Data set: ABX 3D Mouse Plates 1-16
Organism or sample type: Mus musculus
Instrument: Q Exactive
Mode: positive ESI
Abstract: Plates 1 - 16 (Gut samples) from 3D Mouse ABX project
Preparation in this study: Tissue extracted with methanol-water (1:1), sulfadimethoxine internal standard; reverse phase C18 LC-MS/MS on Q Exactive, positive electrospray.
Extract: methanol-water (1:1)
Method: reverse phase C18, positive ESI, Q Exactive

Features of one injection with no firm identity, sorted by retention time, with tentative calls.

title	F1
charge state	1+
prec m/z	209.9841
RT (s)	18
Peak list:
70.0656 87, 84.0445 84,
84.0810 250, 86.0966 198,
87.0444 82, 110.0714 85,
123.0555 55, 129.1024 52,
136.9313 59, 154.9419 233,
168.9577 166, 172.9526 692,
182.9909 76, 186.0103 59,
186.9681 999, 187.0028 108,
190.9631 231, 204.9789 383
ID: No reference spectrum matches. No confident formula.

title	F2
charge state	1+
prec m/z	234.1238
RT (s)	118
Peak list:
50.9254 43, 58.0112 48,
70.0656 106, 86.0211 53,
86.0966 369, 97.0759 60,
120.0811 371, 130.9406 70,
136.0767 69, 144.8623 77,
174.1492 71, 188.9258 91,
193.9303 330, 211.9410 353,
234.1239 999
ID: Ion formula probably C12H16N3O2+.

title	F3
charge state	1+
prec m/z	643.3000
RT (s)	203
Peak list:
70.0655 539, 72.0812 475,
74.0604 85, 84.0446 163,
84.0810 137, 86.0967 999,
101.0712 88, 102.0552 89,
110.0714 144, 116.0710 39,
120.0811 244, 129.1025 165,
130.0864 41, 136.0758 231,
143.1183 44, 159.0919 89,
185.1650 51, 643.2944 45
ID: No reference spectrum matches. No confident formula. Low-mass fragments fit 159.0919 C10H11N2+, 136.0758 C8H10NO+, 129.1025 C6H13N2O+, 120.0811 C8H10N+, 110.0714 C5H8N3+, 102.0552 C4H8NO2+, 101.0712 C4H9N2O+, 86.0967 C5H12N+, 84.0810 C5H10N+, 84.0446 C4H6NO+, 74.0604 C3H8NO+, 72.0812 C4H10N+, 70.0655 C4H8N+. Often a marker: 136.0758 (tyrosine immonium), 120.0811 (phenylalanine immonium), 86.0967 (leucine or isoleucine immonium); isomers are possible.

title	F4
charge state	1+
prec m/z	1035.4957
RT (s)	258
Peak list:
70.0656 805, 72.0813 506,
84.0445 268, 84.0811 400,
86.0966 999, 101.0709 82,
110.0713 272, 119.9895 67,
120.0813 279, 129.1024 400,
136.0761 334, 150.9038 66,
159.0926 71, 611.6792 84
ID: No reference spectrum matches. No confident formula. Low-mass fragments fit 159.0926 C10H11N2+, 136.0761 C8H10NO+, 129.1024 C6H13N2O+, 120.0813 C8H10N+, 110.0713 C5H8N3+, 101.0709 C4H9N2O+, 86.0966 C5H12N+, 84.0811 C5H10N+, 84.0445 C4H6NO+, 72.0813 C4H10N+, 70.0656 C4H8N+. Often a marker: 136.0761 (tyrosine immonium), 120.0813 (phenylalanine immonium), 110.0713 (histidine immonium); isomers are possible.

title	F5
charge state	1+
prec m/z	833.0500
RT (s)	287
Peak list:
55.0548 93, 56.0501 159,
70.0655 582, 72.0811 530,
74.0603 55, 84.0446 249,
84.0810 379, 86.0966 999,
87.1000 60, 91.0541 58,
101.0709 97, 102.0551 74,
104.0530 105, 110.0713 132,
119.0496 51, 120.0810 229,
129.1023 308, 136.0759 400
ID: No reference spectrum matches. No confident formula. Low-mass fragments fit 136.0759 C8H10NO+, 129.1023 C6H13N2O+, 120.0810 C8H10N+, 110.0713 C5H8N3+, 102.0551 C4H8NO2+, 101.0709 C4H9N2O+, 91.0541 C7H7+, 86.0966 C5H12N+, 84.0810 C5H10N+, 84.0446 C4H6NO+, 74.0603 C3H8NO+, 72.0811 C4H10N+, 70.0655 C4H8N+, 56.0501 C3H6N+, 55.0548 C4H7+. Often a marker: 136.0759 (tyrosine immonium), 120.0810 (phenylalanine immonium), 86.0966 (leucine or isoleucine immonium); isomers are possible.

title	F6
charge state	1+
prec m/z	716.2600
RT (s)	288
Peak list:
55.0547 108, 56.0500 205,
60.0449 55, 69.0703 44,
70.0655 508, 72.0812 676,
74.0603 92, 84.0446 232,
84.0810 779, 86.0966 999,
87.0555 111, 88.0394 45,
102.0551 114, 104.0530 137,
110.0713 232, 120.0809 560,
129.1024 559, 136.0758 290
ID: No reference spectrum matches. Tentative formulas, best first: C41H38N3O9+ (94% of fragment height). Low-mass fragments fit 136.0758 C8H10NO+, 129.1024 C6H13N2O+, 120.0809 C8H10N+, 110.0713 C5H8N3+, 102.0551 C4H8NO2+, 87.0555 C3H7N2O+, 86.0966 C5H12N+, 84.0810 C5H10N+, 84.0446 C4H6NO+, 74.0603 C3H8NO+, 72.0812 C4H10N+, 70.0655 C4H8N+, 60.0449 C2H6NO+, 56.0500 C3H6N+, 55.0547 C4H7+. Often a marker: 136.0758 (tyrosine immonium), 120.0809 (phenylalanine immonium), 110.0713 (histidine immonium); isomers are possible.

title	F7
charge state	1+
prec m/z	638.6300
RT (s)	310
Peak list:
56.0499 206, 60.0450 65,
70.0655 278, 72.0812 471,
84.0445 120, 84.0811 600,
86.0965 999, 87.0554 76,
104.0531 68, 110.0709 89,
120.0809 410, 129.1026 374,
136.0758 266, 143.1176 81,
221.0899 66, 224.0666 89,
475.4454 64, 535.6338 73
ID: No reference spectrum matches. No confident formula. Low-mass fragments fit 136.0758 C8H10NO+, 129.1026 C6H13N2O+, 120.0809 C8H10N+, 110.0709 C5H8N3+, 87.0554 C3H7N2O+, 86.0965 C5H12N+, 84.0811 C5H10N+, 84.0445 C4H6NO+, 72.0812 C4H10N+, 70.0655 C4H8N+, 60.0450 C2H6NO+, 56.0499 C3H6N+. Often a marker: 136.0758 (tyrosine immonium), 120.0809 (phenylalanine immonium), 86.0965 (leucine or isoleucine immonium); isomers are possible.

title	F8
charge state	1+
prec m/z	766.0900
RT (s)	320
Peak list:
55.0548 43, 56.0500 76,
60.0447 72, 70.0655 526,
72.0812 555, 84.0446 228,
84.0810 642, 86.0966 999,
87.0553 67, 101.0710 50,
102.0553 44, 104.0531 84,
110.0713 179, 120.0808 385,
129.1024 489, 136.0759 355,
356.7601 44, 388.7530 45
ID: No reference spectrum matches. No confident formula. Low-mass fragments fit 136.0759 C8H10NO+, 129.1024 C6H13N2O+, 120.0808 C8H10N+, 110.0713 C5H8N3+, 101.0710 C4H9N2O+, 87.0553 C3H7N2O+, 86.0966 C5H12N+, 84.0810 C5H10N+, 84.0446 C4H6NO+, 72.0812 C4H10N+, 70.0655 C4H8N+, 60.0447 C2H6NO+, 56.0500 C3H6N+. Often a marker: 136.0759 (tyrosine immonium), 120.0808 (phenylalanine immonium), 110.0713 (histidine immonium); isomers are possible.

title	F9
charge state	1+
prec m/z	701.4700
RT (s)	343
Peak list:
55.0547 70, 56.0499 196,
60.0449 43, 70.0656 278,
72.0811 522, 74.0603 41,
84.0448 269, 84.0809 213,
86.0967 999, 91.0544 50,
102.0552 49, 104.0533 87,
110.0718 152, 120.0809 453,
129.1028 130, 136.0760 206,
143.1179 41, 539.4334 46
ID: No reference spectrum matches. Tentative formulas, best first: C35H65N4O10+ (96% of fragment height). Low-mass fragments fit 136.0760 C8H10NO+, 129.1028 C6H13N2O+, 120.0809 C8H10N+, 86.0967 C5H12N+, 84.0809 C5H10N+, 84.0448 C4H6NO+, 72.0811 C4H10N+, 70.0656 C4H8N+, 56.0499 C3H6N+, 55.0547 C4H7+. Often a marker: 136.0760 (tyrosine immonium), 120.0809 (phenylalanine immonium), 86.0967 (leucine or isoleucine immonium); isomers are possible.
